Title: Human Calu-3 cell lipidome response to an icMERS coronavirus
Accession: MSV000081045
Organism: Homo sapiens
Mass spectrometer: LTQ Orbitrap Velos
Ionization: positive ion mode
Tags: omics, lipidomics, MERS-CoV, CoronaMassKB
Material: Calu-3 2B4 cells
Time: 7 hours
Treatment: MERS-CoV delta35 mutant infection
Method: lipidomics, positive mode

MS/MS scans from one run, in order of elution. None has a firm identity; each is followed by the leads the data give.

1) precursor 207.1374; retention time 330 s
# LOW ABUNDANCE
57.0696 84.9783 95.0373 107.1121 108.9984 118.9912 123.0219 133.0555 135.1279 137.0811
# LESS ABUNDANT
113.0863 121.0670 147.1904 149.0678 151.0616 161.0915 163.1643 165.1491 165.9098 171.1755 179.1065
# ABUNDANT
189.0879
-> Composition C13H19O2+; not identified further. This scan alone may not settle the call. Much of the strong signal is not assigned to this ion.

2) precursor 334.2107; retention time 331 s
# LOW ABUNDANCE
113.0579 169.1199 209.1768 219.1471 250.1456 260.1234 271.2736 274.2097 290.1045 292.2587 299.2257 315.2682 319.3749
# LESS ABUNDANT
251.1606 317.1875
# ABUNDANT
316.2014 [C18H26N3O2+ loss of H2O]
-> Ion formula probably C18H28N3O3+.

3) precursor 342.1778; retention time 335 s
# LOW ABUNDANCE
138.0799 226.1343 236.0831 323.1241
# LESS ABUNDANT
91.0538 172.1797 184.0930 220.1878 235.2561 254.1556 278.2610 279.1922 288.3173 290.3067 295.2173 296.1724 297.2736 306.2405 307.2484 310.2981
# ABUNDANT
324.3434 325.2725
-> Low-mass fragments fit 91.0538 C7H7+. Formula: undetermined. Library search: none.

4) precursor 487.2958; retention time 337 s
# LOW ABUNDANCE
295.1870 371.2044
# LESS ABUNDANT
319.1090 [C17H20O4P+] 431.2337 [C25H36O4P+ loss of C4H8]
# ABUNDANT
375.1717 [C21H28O4P+]
-> [M+H]+ of C29H43O4P; best candidate, uncertain: CC(C)(C)c1cc2c(c(C(C)(C)C)c1)OP(=O)(O)Oc1c(cc(C(C)(C)C)cc1C(C)(C)C)C2. Class: Organic phosphoric acids and derivatives.
Ranked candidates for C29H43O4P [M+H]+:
  CC(C)(C)c1cc2c(c(C(C)(C)C)c1)OP(=O)(O)Oc1c(cc(C(C)(C)C)cc1C(C)(C)C)C2 52%
  something else 48%

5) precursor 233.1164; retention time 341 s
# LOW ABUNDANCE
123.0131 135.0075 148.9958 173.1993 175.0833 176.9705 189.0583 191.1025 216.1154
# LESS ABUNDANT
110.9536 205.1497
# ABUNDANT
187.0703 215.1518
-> Composition C14H17O3+; not identified further. This scan alone may not settle the call. Much of the strong signal is not assigned to this ion.

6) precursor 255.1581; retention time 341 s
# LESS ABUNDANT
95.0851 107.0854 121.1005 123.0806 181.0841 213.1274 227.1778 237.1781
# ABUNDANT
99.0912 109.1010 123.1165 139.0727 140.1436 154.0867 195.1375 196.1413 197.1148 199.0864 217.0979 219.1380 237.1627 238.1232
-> Ion formula probably C14H23O4+.

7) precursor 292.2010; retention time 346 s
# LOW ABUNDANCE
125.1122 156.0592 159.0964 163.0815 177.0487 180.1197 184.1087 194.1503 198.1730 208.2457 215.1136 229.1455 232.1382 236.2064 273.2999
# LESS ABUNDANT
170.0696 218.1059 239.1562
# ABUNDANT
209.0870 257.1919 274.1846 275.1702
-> Ion formula probably C16H26N3O2+. This scan alone may not settle the call. Much of the strong signal is not assigned to this ion.

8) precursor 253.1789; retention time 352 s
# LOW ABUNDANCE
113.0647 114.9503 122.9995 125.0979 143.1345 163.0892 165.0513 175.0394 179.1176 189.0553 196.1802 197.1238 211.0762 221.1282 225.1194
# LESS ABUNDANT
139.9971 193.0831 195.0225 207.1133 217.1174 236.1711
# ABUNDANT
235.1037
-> Composition C15H25O3+; not identified further. This scan alone may not settle the call. Much of the strong signal is not assigned to this ion.

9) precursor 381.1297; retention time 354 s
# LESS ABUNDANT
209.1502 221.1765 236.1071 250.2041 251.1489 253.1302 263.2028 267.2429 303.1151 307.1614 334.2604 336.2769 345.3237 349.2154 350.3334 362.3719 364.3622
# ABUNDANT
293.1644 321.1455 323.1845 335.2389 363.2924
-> Ion formula probably C20H22NaO6+.

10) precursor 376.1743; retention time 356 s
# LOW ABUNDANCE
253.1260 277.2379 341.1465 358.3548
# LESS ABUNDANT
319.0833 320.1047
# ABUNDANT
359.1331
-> Ion formula probably C20H26NO6+. This scan alone may not settle the call.

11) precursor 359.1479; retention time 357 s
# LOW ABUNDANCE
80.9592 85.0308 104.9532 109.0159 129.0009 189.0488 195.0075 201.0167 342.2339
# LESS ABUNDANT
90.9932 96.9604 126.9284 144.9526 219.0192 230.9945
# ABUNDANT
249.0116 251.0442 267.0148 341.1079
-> Ion formula probably C20H23O6+. This scan alone may not settle the call. Much of the strong signal is not assigned to this ion.

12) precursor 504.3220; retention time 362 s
# LOW ABUNDANCE
100.1117 128.1061 192.1593 255.1568 319.1082 [C17H20O4P+] 371.2408 372.2426 430.2838 443.2965 444.3008 504.3187 [C29H47NO4P+ (precursor)]
# LESS ABUNDANT
171.1490 487.2971 [C29H44O4P+ loss of NH3]
# ABUNDANT
375.1718 [C21H28O4P+] 431.2341 [C25H36O4P+ loss of C4H11N]
-> Ion formula probably C29H47NO4P+.
Ranked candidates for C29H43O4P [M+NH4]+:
  CC(C)(C)c1cc2c(c(C(C)(C)C)c1)OP(=O)(O)Oc1c(cc(C(C)(C)C)cc1C(C)(C)C)C2 47%
  something else 53%

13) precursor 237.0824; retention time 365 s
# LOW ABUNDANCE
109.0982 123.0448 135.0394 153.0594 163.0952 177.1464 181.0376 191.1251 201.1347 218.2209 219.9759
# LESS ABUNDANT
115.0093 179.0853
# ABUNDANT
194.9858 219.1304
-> Reads as calcium adduct ion (CaC8H21O3S+). This scan alone may not settle the call.

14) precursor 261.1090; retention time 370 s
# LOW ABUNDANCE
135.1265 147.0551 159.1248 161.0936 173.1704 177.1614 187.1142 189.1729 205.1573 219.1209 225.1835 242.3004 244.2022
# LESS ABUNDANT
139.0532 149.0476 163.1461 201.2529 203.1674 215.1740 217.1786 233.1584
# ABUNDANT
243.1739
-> Ion formula probably C13H18NaO4+. This ion alone may not settle the call. Much of the strong signal is not assigned to this ion.

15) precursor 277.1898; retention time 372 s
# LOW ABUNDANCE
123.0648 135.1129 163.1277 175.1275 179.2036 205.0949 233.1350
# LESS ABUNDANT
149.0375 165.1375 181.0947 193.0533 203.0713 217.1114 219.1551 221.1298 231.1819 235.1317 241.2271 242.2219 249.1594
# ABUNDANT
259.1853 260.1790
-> Ion formula probably C16H25N2O2+. Much of the strong signal is not assigned to this ion.

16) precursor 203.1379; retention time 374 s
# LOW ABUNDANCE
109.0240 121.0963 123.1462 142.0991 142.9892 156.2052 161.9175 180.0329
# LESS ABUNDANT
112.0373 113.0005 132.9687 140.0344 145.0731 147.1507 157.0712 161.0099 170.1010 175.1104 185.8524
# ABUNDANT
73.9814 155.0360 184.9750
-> Ion formula probably C9H19N2O3+. This scan alone may not settle the call. Much of the strong signal is not assigned to this ion.

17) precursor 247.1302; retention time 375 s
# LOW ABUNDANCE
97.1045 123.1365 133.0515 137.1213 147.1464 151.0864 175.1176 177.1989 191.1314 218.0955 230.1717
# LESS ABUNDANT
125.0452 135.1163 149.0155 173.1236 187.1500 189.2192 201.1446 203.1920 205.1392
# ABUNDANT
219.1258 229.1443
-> Low-mass fragments fit 135.1163 C10H15+. Formula: undetermined. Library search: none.

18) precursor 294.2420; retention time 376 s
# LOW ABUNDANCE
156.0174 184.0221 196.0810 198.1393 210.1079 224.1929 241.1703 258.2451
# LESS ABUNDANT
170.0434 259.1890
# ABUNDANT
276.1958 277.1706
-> Ion formula probably C18H32NO2+. This scan alone may not settle the call. Much of the strong signal is not assigned to this ion.

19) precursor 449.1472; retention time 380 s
# LOW ABUNDANCE
373.2593 386.2444
# LESS ABUNDANT
260.9919 [C5H11O8P2+] 337.0235 [C11H15O8P2+] 391.2707
# ABUNDANT
393.0860 [C15H23O8P2+ loss of C4H8] 449.1486 [C19H31O8P2+ (precursor)]
-> Ion formula probably C19H31O8P2+. This scan alone may not settle the call.
Ranked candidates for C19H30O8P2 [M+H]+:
  CC(C)(C)c1ccc(OP2(=O)OCC3(COP(=O)(O)OC3)CO2)c(C(C)(C)C)c1 32%
  something else 68%

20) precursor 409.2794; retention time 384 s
# LOW ABUNDANCE
123.0413 128.9529 140.1433 [C9H18N+] 179.1037 181.0824 195.1015 235.1284 237.1097 279.1541 295.1511 308.1944 309.1961 321.2040
# LESS ABUNDANT
277.1402 335.1826 349.2013 351.2139 392.2518
# ABUNDANT
292.2015 [C16H26N3O2+]
-> Ion formula probably C21H37N4O4+.
Ranked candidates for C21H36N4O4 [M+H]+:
  CCCCCCCCCC(=O)NC(Cc1cnc[nH]1)C(=O)NC(C(=O)O)C(C)C (in silico) 13%
  something else 87%

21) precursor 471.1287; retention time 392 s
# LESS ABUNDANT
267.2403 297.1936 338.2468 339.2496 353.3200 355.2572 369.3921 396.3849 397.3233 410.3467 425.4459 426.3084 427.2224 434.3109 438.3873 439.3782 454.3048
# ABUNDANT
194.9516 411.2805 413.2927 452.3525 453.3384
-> Ion formula probably C19H30NaO8P2+. This ion alone may not settle the call.

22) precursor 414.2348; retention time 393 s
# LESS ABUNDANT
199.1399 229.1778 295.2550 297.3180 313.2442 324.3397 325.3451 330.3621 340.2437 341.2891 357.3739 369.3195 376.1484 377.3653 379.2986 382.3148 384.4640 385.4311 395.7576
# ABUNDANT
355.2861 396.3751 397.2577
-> Composition C21H33N3NaO4+; not identified further. This ion alone may not settle the call.
